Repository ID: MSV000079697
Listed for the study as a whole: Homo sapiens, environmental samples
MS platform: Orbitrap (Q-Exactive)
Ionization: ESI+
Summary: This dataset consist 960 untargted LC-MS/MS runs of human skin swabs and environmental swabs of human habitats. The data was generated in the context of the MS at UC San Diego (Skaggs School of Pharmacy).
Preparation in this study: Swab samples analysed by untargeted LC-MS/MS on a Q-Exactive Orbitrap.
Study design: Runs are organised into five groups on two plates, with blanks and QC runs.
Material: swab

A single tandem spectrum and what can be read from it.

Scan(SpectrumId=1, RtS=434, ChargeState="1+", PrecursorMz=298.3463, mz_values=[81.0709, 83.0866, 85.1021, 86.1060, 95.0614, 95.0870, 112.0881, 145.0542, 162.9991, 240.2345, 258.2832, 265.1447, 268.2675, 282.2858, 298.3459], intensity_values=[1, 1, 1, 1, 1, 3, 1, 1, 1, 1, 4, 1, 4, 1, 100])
Tentative composition C20H44N+. This scan alone may not settle the call.
